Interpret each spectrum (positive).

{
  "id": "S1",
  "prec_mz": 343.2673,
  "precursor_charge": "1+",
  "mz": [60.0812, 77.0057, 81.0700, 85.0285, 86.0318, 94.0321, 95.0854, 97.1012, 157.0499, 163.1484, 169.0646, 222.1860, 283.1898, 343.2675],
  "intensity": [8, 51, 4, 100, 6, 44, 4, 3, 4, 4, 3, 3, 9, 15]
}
Small ions: 85.0285 C4H5O2+, 60.0812 C3H10N+. Possible markers: 85.0285 (the acylcarnitine marker). Elutes at 287 s.

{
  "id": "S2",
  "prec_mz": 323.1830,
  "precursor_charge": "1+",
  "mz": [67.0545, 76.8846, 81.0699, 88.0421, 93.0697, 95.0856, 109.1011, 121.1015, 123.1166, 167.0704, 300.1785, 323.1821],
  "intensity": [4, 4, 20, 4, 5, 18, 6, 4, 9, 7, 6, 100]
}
Small ions: 123.1166 C9H15+, 121.1015 C9H13+, 109.1011 C8H13+, 95.0856 C7H11+, 93.0697 C7H9+, 81.0699 C6H9+, 67.0545 C5H7+. Formula candidates: C16H28NaO5+, score 0.15. Elutes at 291 s.

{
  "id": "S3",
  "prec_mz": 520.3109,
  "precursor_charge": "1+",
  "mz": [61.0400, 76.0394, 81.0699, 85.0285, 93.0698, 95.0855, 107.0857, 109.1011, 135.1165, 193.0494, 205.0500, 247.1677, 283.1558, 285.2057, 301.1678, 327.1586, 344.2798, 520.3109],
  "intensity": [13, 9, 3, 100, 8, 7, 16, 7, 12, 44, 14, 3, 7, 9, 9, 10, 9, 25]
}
Best ion formula, uncertain: C25H46NO10+. Elutes at 284 s.
Peak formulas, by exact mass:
  76.0394 = C2H6NO2+
  85.0285 = C4H5O2+
  93.0698 = C7H9+
  95.0855 = C7H11+
  107.0857 = C8H11+
  109.1011 = C8H13+
  135.1165 = C10H15+
  193.0494 = C10H9O4+
  205.0500 = C11H9O4+
  285.2057 = C16H29O4+
  344.2798 = C19H38NO4+
  520.3109 = precursor

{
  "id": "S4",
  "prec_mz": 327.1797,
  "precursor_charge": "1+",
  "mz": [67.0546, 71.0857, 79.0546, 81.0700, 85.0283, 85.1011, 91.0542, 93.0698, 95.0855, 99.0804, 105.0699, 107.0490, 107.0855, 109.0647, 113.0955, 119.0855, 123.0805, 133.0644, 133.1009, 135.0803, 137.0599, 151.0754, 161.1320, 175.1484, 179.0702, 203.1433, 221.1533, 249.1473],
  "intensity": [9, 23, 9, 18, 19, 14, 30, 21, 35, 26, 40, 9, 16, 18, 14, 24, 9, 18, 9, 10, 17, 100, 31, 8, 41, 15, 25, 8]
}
Ion C17H27O6+, likely [M+H]+ of C17H26O6; structure open. Elutes at 299 s.
Peak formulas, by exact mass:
  67.0546 = C5H7+
  71.0857 = C5H11+
  79.0546 = C6H7+
  81.0700 = C6H9+
  85.0283 = C4H5O2+
  85.1011 = C6H13+
  91.0542 = C7H7+
  93.0698 = C7H9+
  95.0855 = C7H11+
  99.0804 = C6H11O+
  105.0699 = C8H9+
  107.0490 = C7H7O+
  107.0855 = C8H11+
  109.0647 = C7H9O+
  113.0955 = C7H13O+
  119.0855 = C9H11+
  123.0805 = C8H11O+
  133.0644 = C9H9O+
  133.1009 = C10H13+
  135.0803 = C9H11O+
  137.0599 = C8H9O2+
  151.0754 = C9H11O2+
  161.1320 = C12H17+
  175.1484 = C13H19+
  179.0702 = C10H11O3+
  203.1433 = C14H19O+
  221.1533 = C14H21O2+

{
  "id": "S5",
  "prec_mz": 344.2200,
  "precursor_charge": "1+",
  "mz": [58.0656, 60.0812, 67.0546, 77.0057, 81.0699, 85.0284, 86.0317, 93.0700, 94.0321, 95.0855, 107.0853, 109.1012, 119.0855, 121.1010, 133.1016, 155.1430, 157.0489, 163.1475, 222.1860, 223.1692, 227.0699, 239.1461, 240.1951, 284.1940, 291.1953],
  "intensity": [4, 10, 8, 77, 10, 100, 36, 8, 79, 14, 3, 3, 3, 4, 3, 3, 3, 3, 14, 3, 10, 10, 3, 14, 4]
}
Small ions: 95.0855 C7H11+, 93.0700 C7H9+, 85.0284 C4H5O2+, 81.0699 C6H9+, 67.0546 C5H7+, 60.0812 C3H10N+. Possible markers: 85.0284 (the acylcarnitine marker). Elutes at 289 s.

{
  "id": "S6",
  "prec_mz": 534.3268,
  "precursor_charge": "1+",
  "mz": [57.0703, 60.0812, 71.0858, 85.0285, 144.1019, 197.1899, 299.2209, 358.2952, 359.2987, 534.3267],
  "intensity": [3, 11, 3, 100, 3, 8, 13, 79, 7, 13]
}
Best ion formula, uncertain: C26H48NO10+. This ion alone may not settle the call. Elutes at 297 s.
Peak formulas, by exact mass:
  60.0812 = C3H10N+
  85.0285 = C4H5O2+
  197.1899 = C13H25O+
  299.2209 = C17H31O4+
  358.2952 = C20H40NO4+
  534.3267 = precursor

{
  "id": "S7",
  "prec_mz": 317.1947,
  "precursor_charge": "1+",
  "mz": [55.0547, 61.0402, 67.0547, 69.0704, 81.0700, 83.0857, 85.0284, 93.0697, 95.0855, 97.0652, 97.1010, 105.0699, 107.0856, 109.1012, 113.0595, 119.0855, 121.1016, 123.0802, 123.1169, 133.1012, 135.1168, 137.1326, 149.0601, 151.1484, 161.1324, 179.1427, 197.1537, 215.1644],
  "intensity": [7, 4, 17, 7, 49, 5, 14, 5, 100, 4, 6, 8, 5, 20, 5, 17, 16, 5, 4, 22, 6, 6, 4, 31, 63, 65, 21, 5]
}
Formula candidates: C16H29O6+, score 0.52. Top candidate: [M+H]+ of C16H28O6. If C16H29O6+: main product ions: 215.1644 C12H23O3+, 197.1537 C12H21O2+, 179.1427 C12H19O+, 161.1324 C12H17+, 151.1484 C11H19+, 137.1326 C10H17+, 135.1168 C10H15+, 133.1012 C10H13+, 123.1169 C9H15+, 123.0802 C8H11O+, 121.1016 C9H13+, 119.0855 C9H11+, 113.0595 C6H9O2+, 109.1012 C8H13+, 107.0856 C8H11+, 105.0699 C8H9+, 97.1010 C7H13+, 97.0652 C6H9O+, 95.0855 C7H11+, 93.0697 C7H9+, 85.0284 C4H5O2+, 83.0857 C6H11+, 81.0700 C6H9+, 69.0704 C5H9+, 67.0547 C5H7+, 55.0547 C4H7+. Elutes at 293 s.

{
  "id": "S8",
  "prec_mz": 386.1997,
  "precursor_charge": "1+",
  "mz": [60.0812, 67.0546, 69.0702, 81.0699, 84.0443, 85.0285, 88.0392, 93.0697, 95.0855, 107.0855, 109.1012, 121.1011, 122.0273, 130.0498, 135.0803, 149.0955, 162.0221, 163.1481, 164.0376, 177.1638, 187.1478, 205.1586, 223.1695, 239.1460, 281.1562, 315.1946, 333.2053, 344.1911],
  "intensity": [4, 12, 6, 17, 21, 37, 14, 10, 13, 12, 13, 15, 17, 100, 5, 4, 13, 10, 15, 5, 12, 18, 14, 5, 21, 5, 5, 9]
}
Ion C19H32NO5S+, likely [M+H]+ of C19H31NO5S; structure open. Likely class: Carboxylic acids and derivatives. Elutes at 292 s.
Chance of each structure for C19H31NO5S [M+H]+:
  CCCCCCCC=CC=CC(CC(=O)O)SCC(NC(C)=O)C(=O)O (in silico) (11%)
  other (89%)
Peak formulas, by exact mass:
  60.0812 = C3H10N+
  67.0546 = C5H7+
  69.0702 = C5H9+
  81.0699 = C6H9+
  84.0443 = C4H6NO+
  85.0285 = C4H5O2+
  88.0392 = C3H6NO2+
  93.0697 = C7H9+
  95.0855 = C7H11+
  107.0855 = C8H11+
  109.1012 = C8H13+
  121.1011 = C9H13+
  122.0273 = C3H8NO2S+
  130.0498 = C5H8NO3+
  135.0803 = C9H11O+
  149.0955 = C10H13O+
  162.0221 = C5H8NO3S+
  163.1481 = C12H19+
  164.0376 = C5H10NO3S+
  177.1638 = C13H21+
  187.1478 = C14H19+
  205.1586 = C14H21O+
  223.1695 = C14H23O2+
  239.1460 = C14H23OS+
  281.1562 = C16H25O2S+

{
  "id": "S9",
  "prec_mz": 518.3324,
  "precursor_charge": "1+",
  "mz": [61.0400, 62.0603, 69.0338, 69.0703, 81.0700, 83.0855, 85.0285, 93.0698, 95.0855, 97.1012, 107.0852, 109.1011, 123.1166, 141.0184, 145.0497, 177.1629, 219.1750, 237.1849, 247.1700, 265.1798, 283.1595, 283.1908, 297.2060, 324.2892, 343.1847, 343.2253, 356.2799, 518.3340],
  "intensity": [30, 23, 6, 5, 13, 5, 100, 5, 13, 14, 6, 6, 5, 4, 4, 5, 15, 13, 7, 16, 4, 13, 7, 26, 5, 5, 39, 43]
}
Best ion formula, uncertain: C26H48NO9+. Elutes at 286 s.
Peak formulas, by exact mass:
  62.0603 = C2H8NO+
  69.0338 = C4H5O+
  69.0703 = C5H9+
  81.0700 = C6H9+
  83.0855 = C6H11+
  85.0285 = C4H5O2+
  93.0698 = C7H9+
  95.0855 = C7H11+
  97.1012 = C7H13+
  107.0852 = C8H11+
  109.1011 = C8H13+
  123.1166 = C9H15+
  141.0184 = C6H5O4+
  145.0497 = C6H9O4+
  177.1629 = C13H21+
  219.1750 = C15H23O+
  237.1849 = C15H25O2+
  247.1700 = C16H23O2+
  265.1798 = C16H25O3+
  283.1908 = C16H27O4+
  297.2060 = C17H29O4+
  324.2892 = C20H38NO2+
  356.2799 = C20H38NO4+
  518.3340 = precursor

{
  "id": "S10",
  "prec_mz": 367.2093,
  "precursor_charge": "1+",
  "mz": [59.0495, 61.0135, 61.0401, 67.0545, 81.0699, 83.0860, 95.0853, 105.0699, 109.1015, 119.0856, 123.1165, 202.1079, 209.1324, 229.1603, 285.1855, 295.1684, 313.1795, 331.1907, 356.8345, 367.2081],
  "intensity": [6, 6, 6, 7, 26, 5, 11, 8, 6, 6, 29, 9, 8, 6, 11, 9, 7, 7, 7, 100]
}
Ion C18H32NaO6+, likely [M+Na]+ of C18H32O6; structure open. This ion alone may not settle the call. Elutes at 285 s.
Peak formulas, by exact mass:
  59.0495 = C3H7O+
  67.0545 = C5H7+
  81.0699 = C6H9+
  83.0860 = C6H11+
  95.0853 = C7H11+
  105.0699 = C8H9+
  109.1015 = C8H13+
  119.0856 = C9H11+
  123.1165 = C9H15+
  209.1324 = C16H17+
  367.2081 = precursor

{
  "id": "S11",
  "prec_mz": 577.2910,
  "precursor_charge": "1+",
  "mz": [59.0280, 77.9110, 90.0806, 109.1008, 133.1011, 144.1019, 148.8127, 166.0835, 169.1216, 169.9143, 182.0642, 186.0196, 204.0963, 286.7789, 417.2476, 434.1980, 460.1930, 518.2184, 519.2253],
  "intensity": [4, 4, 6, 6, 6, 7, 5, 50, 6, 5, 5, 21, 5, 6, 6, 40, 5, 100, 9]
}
Best ion formula, uncertain: C28H46N2NaO7S+. Elutes at 298 s.
Peak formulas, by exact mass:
  109.1008 = C8H13+
  133.1011 = C10H13+
  144.1019 = C7H14NO2+
  166.0835 = C7H13NNaO2+
  169.1216 = C10H17O2+
  182.0642 = C9H12NOS+
  186.0196 = C5H9NNaO3S+
  518.2184 = C25H37NNaO7S+ (loss of C3H9N)

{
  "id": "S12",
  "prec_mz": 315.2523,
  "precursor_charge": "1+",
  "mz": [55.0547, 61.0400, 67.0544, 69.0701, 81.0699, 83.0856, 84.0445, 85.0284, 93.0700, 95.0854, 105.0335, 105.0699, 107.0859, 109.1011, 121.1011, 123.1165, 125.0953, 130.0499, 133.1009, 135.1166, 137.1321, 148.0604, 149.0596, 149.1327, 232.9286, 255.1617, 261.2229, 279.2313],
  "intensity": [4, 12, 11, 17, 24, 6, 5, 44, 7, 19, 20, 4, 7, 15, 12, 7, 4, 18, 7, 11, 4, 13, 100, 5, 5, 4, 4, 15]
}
Best ion formula, uncertain: C18H35O4+. Elutes at 289 s.
Peak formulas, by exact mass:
  55.0547 = C4H7+
  67.0544 = C5H7+
  69.0701 = C5H9+
  81.0699 = C6H9+
  83.0856 = C6H11+
  85.0284 = C4H5O2+
  93.0700 = C7H9+
  95.0854 = C7H11+
  105.0335 = C7H5O+
  107.0859 = C8H11+
  109.1011 = C8H13+
  121.1011 = C9H13+
  123.1165 = C9H15+
  133.1009 = C10H13+
  135.1166 = C10H15+
  137.1321 = C10H17+
  149.1327 = C11H17+
  279.2313 = C18H31O2+ (loss of 2 H2O)

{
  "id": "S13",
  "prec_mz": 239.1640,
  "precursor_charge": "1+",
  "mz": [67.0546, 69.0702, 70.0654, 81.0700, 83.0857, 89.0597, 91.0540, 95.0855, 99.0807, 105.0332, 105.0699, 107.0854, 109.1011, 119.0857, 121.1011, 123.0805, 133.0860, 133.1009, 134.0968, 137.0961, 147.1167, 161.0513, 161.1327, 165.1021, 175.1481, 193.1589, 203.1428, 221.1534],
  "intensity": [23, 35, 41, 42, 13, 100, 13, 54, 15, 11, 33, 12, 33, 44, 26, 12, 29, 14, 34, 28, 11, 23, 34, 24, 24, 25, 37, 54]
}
Losses from the precursor: H2O to 221.1534, 2 H2O to 203.1428, CH2O2 to 193.1589, CH2O2 + H2O to 175.1481. Small ions: 165.1021 C9H13N2O+, 161.1327 C12H17+, 147.1167 C11H15+, 137.0961 C9H13O+, 133.1009 C10H13+, 133.0860 C6H13O3+, 123.0805 C8H11O+, 121.1011 C9H13+, 119.0857 C9H11+, 109.1011 C8H13+, 107.0854 C8H11+, 105.0699 C8H9+, 99.0807 C6H11O+, 95.0855 C7H11+, 91.0540 C7H7+, 89.0597 C4H9O2+, 83.0857 C6H11+, 81.0700 C6H9+, 69.0702 C5H9+, 67.0546 C5H7+. Possible markers: 133.0860 (polyethylene glycol unit), 89.0597 (polyethylene glycol unit). Elutes at 291 s.

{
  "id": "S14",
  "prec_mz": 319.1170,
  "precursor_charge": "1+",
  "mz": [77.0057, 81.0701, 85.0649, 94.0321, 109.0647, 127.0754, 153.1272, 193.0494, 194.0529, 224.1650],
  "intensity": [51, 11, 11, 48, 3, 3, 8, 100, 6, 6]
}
Best ion formula, uncertain: C17H19O6+. Elutes at 288 s.
Peak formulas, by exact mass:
  81.0701 = C6H9+
  85.0649 = C5H9O+
  193.0494 = C10H9O4+

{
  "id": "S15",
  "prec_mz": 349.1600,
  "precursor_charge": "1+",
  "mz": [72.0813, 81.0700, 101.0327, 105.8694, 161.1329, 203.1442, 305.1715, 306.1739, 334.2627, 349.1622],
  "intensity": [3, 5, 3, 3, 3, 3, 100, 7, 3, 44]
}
Losses from the precursor: CO2 to 305.1715. Small ions: 81.0700 C6H9+. Formula candidates: C14H25N2O8+, score 0.46. Elutes at 299 s.

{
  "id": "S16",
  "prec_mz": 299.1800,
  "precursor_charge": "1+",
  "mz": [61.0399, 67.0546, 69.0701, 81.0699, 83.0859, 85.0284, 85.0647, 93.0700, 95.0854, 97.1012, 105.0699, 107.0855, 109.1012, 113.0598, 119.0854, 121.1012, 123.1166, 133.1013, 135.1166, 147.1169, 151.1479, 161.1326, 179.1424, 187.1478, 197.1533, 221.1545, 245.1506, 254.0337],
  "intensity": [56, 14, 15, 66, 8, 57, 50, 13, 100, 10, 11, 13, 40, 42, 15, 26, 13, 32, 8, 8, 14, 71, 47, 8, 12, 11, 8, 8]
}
Small ions: 161.1326 C12H17+, 151.1479 C11H19+, 147.1169 C11H15+, 135.1166 C10H15+, 133.1013 C10H13+, 123.1166 C9H15+, 121.1012 C9H13+, 119.0854 C9H11+, 113.0598 C6H9O2+, 109.1012 C8H13+, 107.0855 C8H11+, 105.0699 C8H9+, 97.1012 C7H13+, 95.0854 C7H11+, 93.0700 C7H9+, 85.0647 C5H9O+, 85.0284 C4H5O2+, 83.0859 C6H11+, 81.0699 C6H9+, 69.0701 C5H9+, 67.0546 C5H7+. Elutes at 293 s.

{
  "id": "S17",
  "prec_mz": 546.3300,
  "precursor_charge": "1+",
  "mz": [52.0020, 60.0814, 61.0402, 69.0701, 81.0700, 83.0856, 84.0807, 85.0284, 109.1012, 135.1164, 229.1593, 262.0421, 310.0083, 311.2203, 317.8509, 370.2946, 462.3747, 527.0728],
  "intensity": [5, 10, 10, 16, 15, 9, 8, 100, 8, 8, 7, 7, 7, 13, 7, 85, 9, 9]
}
Best ion formula, uncertain: C27H48NO10+. Elutes at 296 s.
Peak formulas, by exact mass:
  60.0814 = C3H10N+
  69.0701 = C5H9+
  81.0700 = C6H9+
  83.0856 = C6H11+
  84.0807 = C5H10N+
  85.0284 = C4H5O2+
  109.1012 = C8H13+
  135.1164 = C10H15+
  229.1593 = C16H21O+
  370.2946 = C21H40NO4+

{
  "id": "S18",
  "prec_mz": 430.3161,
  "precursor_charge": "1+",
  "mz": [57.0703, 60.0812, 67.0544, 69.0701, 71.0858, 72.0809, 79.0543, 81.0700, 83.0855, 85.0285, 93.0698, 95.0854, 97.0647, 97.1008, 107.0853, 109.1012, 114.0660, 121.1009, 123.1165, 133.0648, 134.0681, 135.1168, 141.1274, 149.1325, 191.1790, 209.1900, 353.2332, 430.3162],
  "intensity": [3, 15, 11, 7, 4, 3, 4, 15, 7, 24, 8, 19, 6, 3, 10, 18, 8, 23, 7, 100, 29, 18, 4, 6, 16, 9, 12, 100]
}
Tentatively the lipid CAR 16:1;O2 (C23H43NO6, [M+H]+). Elutes at 288 s.
Peak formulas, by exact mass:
  60.0812 = C3H10N+
  67.0544 = C5H7+
  69.0701 = C5H9+
  81.0700 = C6H9+
  83.0855 = C6H11+
  85.0285 = C4H5O2+
  93.0698 = C7H9+
  95.0854 = C7H11+
  97.0647 = C6H9O+
  107.0853 = C8H11+
  109.1012 = C8H13+
  121.1009 = C9H13+
  123.1165 = C9H15+
  133.0648 = C9H9O+
  135.1168 = C10H15+
  149.1325 = C11H17+
  191.1790 = C14H23+
  209.1900 = C14H25O+
  353.2332 = C20H33O5+ (loss of C3H11NO)
  430.3162 = precursor

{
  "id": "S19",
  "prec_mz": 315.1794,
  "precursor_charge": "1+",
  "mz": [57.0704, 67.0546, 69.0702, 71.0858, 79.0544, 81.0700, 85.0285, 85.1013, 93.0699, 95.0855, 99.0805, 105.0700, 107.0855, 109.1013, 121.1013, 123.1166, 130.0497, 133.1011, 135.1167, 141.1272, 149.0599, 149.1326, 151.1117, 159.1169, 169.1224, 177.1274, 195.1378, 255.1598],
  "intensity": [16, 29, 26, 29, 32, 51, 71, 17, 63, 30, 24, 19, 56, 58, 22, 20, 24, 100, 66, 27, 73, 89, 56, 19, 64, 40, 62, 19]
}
Best ion formula, uncertain: C16H27O6+. Elutes at 284 s.
Peak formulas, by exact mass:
  57.0704 = C4H9+
  67.0546 = C5H7+
  69.0702 = C5H9+
  71.0858 = C5H11+
  79.0544 = C6H7+
  81.0700 = C6H9+
  85.0285 = C4H5O2+
  85.1013 = C6H13+
  93.0699 = C7H9+
  95.0855 = C7H11+
  99.0805 = C6H11O+
  105.0700 = C8H9+
  107.0855 = C8H11+
  109.1013 = C8H13+
  121.1013 = C9H13+
  123.1166 = C9H15+
  133.1011 = C10H13+
  135.1167 = C10H15+
  141.1272 = C9H17O+
  149.0599 = C9H9O2+
  149.1326 = C11H17+
  151.1117 = C10H15O+
  159.1169 = C12H15+
  169.1224 = C10H17O2+
  177.1274 = C12H17O+
  195.1378 = C12H19O2+
  255.1598 = C14H23O4+ (loss of C2H4O2)

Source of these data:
Source: Homo sapiens
Acquired on: Q Exactive
Study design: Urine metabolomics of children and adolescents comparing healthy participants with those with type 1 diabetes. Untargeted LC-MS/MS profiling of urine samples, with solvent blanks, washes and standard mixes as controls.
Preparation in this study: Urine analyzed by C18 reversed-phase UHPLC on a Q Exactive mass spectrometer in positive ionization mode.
Sample metadata: method: C18 RP-UHPLC positive mode, Q Exactive; clinical group: type 1 diabetes; material: urine
Study: SEED Grants - - Urine
Tags: GNPS, Urine, SEED Grants, Metabolomics
